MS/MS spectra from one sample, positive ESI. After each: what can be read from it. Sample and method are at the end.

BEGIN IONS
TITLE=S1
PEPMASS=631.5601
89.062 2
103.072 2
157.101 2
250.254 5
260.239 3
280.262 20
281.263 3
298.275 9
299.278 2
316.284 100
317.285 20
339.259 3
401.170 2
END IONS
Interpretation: Best ion formula, uncertain: C36H75N2O6+. Estimated probability 0.61. It comes off at 4.9 min.
Fragment ions: 250.254: C17H32N+; 280.262: C18H34NO+; 298.275: C18H36NO2+; 316.284: C18H38NO3+

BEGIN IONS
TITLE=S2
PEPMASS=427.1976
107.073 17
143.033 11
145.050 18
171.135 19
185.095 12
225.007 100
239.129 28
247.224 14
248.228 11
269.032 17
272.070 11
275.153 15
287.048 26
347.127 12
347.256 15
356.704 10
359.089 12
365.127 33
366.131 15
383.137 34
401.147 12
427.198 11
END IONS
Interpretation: C18H35O9S+; most likely C18H34O9S as [M+H]+. No structure assigned. Class: Fatty Acyls. A better scan would help confirm this. Estimated probability 0.91. It comes off at 5.1 min.
Chance of each structure for C18H34O9S [M+H]+: CCCCCCCCCCOCCOCCOC(=O)CC(C(=O)O)S(=O)(=O)O (in silico): 0.08; CCCCCCCCCCOCCOCCOC(=O)C(CC(=O)O)S(=O)(=O)O (in silico): 0.08; other: 0.84
Fragment ions: 143.033: C6H7O4+; 145.050: C6H9O4+; 185.095: C13H13O+; 225.007: C6H9O7S+; 239.129: C10H23O4S+; 247.224: C14H31O3+; 269.032: C8H13O8S+; 365.127: C15H25O8S+; 383.137: C15H27O9S+; 427.198: precursor

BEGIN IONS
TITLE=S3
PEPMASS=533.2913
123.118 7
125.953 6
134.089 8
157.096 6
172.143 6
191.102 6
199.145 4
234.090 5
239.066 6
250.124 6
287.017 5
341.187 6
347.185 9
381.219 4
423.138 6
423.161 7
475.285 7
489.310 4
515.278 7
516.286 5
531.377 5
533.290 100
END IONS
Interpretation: Mass differences fit H2O to 515.278. Small ions: 172.143 C8H18N3O+, 123.118 C9H15+. It comes off at 5.0 min.

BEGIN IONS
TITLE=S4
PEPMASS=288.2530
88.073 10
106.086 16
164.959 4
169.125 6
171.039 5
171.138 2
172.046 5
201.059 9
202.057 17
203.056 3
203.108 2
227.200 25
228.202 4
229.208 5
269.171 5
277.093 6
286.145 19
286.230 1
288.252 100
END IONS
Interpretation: Lauryl diethanolamide, CCCCCCCCCCCC(=O)N(CCO)CCO or a close isomer (C16H33NO3, [M+H]+). It comes off at 5.0 min.

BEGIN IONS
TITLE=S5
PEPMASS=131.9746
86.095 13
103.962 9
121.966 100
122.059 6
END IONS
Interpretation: Likely inorganic or metal-containing ion. A better scan would help confirm this. Estimated probability 0.52. It comes off at 5.2 min.

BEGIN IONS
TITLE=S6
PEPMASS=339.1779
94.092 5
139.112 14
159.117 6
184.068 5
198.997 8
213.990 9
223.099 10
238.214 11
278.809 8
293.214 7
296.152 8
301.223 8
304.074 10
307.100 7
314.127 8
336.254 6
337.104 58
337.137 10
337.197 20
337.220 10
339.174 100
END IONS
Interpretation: Best ion formula, uncertain: C16H28NaO6+. This ion alone may not settle the call. It comes off at 4.6 min.

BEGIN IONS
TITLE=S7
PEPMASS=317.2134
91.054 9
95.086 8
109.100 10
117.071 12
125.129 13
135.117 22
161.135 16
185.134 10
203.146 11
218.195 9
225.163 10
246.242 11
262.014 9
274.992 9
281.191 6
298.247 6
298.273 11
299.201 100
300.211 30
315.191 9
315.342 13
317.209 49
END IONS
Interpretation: Best ion formula, uncertain: C20H29O3+. A better scan would help confirm this. Estimated probability 0.80. It comes off at 5.1 min.
Chance of each structure for C20H28O3 [M+H]+: Gestronol, CC(=O)C1(O)CCC2C3CCC4=CC(=O)CCC4C3CCC21C: 0.23; other: 0.77
Fragment ions: 91.054: C7H7+; 95.086: C7H11+; 109.100: C8H13+; 117.071: C9H9+; 135.117: C10H15+; 225.163: C17H21+; 281.191: C20H25O+; 299.201: C20H27O2+; 317.209: precursor

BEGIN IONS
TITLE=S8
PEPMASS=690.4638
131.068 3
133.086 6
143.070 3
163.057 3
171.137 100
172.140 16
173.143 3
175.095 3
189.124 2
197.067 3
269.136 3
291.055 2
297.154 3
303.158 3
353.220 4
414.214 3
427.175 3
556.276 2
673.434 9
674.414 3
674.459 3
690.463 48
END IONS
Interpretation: [M+NH4]+ of C32H64O14, probably CCCCCCCC(=O)OCCOCCOCCOCCOCCOCCOCCOCCOCCOCCOCCOCCO. Class: Fatty Acyls. Estimated probability 0.73. It comes off at 5.1 min.
Chance of each structure for C32H64O14 [M+NH4]+: CCCCCCCC(=O)OCCOCCOCCOCCOCCOCCOCCOCCOCCOCCOCCOCCO: 0.73; other: 0.27
Fragment ions: 133.086: C6H13O3+ (*CCOCCOCCO); 171.137: C10H19O2+ (*CCOC(=O)CCCCCCC); 673.434: C32H65O14+; 690.463: precursor

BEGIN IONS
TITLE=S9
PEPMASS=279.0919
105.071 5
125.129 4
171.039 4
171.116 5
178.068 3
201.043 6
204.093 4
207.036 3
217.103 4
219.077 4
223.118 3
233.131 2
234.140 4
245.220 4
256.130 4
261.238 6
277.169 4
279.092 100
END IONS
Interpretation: Best ion formula, uncertain: C18H16OP+. It comes off at 4.5 min.

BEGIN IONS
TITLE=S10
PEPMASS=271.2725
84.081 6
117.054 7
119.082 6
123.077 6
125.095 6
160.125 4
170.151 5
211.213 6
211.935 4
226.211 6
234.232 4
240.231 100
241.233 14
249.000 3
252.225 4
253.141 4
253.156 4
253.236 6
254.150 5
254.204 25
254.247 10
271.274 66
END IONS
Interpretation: Tentatively putrescine-C12:0, CCCCCCCCCCCC(=O)NCCCCN or a related isomer (C16H34N2O, [M+H]+). A better scan would help confirm this. Estimated probability 0.52. It comes off at 4.7 min.
Fragment ions: 84.081: C5H10N+; 125.095: C8H13O+; 240.231: C15H30NO+; 254.247: C16H32NO+; 271.274: precursor

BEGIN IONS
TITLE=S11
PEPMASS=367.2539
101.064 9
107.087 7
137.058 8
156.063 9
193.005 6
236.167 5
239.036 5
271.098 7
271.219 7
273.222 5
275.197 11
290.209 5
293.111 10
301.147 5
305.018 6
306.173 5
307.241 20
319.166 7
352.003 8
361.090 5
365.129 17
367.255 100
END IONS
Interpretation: Best ion formula, uncertain: C18H36N2NaO4+. This ion alone may not settle the call. It comes off at 4.5 min.

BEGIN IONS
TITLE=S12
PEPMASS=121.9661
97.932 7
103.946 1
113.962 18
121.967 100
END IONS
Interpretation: Likely inorganic or metal-containing ion. Estimated probability 0.80. It comes off at 4.8 min.

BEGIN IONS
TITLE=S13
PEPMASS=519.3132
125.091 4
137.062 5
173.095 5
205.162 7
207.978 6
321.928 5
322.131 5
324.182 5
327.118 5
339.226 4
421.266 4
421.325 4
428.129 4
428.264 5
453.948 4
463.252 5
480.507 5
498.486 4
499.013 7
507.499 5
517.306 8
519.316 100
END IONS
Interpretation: The ion is C24H48NaO10+. This ion alone may not settle the call. It comes off at 5.0 min.

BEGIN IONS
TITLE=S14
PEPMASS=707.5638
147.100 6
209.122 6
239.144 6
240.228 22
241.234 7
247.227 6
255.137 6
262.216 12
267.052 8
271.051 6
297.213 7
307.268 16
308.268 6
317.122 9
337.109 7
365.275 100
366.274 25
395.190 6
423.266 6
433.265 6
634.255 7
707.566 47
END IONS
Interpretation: Tentatively Lauramidopropyl betaine, CCCCCCCCCCCC(=O)NCCC[N+](C)(C)CC(=O)[O-] or a related isomer (C19H38N2O3, [2M+Na]+). This ion alone may not settle the call. Estimated probability 0.52. It comes off at 4.6 min.
Fragment ions: 239.144: C17H19O+; 247.227: C14H31O3+; 262.216: C17H28NO+; 307.268: C14H35N4O3+; 707.566: precursor

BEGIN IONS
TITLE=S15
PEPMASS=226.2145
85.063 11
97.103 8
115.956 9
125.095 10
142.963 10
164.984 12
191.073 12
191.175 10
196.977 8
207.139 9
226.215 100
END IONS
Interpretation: Best ion formula, uncertain: C14H28NO+. A better scan would help confirm this. It comes off at 4.5 min.

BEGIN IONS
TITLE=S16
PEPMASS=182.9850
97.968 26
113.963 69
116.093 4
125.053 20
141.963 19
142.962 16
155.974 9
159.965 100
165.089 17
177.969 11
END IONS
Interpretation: Likely inorganic or metal-containing ion. Estimated probability 0.80. It comes off at 4.7 min.

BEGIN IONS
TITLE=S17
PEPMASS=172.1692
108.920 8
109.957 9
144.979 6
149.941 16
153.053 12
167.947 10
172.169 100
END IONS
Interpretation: Best ion formula, uncertain: C10H22NO+. It comes off at 4.8 min.

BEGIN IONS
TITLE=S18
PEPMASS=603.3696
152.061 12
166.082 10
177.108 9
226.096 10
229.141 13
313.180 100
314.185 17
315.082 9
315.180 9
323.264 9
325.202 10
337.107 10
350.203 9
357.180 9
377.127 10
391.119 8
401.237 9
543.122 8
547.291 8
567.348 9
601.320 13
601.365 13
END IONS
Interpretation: Best ion formula, uncertain: C30H60NaO6S2+. This ion alone may not settle the call. It comes off at 4.8 min.

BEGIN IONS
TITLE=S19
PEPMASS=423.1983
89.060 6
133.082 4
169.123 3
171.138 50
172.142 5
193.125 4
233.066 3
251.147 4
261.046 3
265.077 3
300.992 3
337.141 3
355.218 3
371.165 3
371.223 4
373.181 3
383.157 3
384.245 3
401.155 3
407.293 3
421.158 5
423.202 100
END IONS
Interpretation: Best ion formula, uncertain: C20H32NaO8+. Estimated probability 0.58. It comes off at 5.1 min.
Fragment ions: 89.060: C4H9O2+; 169.123: C10H17O2+; 171.138: C10H19O2+; 233.066: C9H13O7+; 251.147: C11H23O6+; 371.165: C16H28NaO8+; 373.181: C16H30NaO8+; 423.202: precursor

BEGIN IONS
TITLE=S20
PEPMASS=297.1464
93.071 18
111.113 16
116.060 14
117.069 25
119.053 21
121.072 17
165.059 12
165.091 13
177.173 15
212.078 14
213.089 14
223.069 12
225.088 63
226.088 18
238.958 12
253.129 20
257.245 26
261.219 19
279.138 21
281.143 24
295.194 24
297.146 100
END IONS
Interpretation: Best ion formula, uncertain: C19H21O3+. A better scan would help confirm this. Much of the strong signal is not assigned to this ion. It comes off at 4.6 min.

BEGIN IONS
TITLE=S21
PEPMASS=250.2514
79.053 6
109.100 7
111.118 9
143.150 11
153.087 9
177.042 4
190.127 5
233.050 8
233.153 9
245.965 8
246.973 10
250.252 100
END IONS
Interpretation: Best ion formula, uncertain: C17H32N+. A better scan would help confirm this. It comes off at 4.9 min.

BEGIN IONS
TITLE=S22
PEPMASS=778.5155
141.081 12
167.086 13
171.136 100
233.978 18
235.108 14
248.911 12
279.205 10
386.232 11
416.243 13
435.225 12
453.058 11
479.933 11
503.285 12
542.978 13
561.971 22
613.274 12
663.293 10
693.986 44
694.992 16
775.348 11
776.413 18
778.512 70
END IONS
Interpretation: The ion is C36H76NO16+. A better scan would help confirm this. Much of the strong signal is not assigned to this ion. It comes off at 5.1 min.

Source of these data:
Organism or sample type: Homo sapiens
Mass spectrometer: maXis
Preparation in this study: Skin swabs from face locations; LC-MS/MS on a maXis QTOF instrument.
Time: day 14, 84 hours after use
Material: facial skin swab
Treatment: Colgate facial cleanser
Project: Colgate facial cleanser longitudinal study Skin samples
